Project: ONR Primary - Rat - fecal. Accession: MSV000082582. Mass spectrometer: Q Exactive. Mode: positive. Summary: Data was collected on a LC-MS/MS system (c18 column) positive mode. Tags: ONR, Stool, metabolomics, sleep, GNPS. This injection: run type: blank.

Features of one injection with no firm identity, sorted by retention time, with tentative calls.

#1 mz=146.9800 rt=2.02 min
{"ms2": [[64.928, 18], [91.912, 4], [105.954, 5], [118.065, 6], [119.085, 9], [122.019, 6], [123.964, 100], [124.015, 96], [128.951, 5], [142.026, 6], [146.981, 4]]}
Formula: undetermined. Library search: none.

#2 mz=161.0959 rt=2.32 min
{"ms2": [[105.070, 8, "C8H9+"], [119.957, 9], [133.101, 23, "C10H13+"], [161.096, 100, "C11H13O+ precursor"]]}
Ion C11H13O+, likely [M+H]+ of C11H12O; structure open. Confidence 0.74.

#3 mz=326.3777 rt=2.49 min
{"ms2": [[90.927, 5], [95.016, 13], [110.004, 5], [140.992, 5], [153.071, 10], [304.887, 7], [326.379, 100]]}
Ion formula probably C22H48N+.

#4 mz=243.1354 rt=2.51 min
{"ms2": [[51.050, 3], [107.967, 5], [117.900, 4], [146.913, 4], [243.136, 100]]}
Composition C14H20NaO2+; not identified further. Another ion of the same compound would help confirm this.

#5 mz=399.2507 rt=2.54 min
{"ms2": [[52.912, 2], [52.982, 3], [55.055, 41, "C4H7+"], [57.070, 91, "C4H9+"], [59.050, 12, "C3H7O+"], [83.086, 38, "C6H11+"], [98.984, 21, "H4O4P+"], [101.096, 52, "C6H13O+"], [125.000, 6, "C2H6O4P+"], [140.815, 3], [143.011, 15, "C2H8O5P+"], [195.970, 14], [199.073, 100, "C6H16O5P+"], [200.077, 4], [299.162, 34, "C12H28O6P+"], [311.294, 5], [372.017, 4]]}
Tentatively Tri(butoxyethyl)phosphate, CCCCOCCOP(=O)(OCCOCCCC)OCCOCCCC (C18H39O7P, [M+H]+). Likely class: Organic phosphoric acids and derivatives. Confidence 0.55.
Candidates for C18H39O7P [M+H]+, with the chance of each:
Tri(butoxyethyl)phosphate, CCCCOCCOP(=O)(OCCOCCCC)OCCOCCCC: 55%
other: 45%

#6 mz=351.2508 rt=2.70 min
{"ms2": [[67.055, 7, "C5H7+"], [81.070, 7, "C6H9+"], [85.101, 6, "C6H13+"], [95.086, 14, "C7H11+"], [109.101, 9, "C8H13+"], [335.294, 27], [351.252, 100, "C21H35O4+ precursor"]]}
Ion formula probably C21H35O4+. A better scan would help confirm this. Confidence 0.66.

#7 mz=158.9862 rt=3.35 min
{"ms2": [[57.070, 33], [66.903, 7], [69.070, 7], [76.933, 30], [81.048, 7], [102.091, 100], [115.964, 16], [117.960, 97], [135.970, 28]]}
Likely inorganic or metal-containing ion. Confidence 0.80.

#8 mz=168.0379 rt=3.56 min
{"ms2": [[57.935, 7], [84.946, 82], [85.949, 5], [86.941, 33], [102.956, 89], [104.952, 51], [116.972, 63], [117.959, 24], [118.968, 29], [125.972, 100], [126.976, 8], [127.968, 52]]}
Likely inorganic or metal-containing ion. Confidence 0.80.
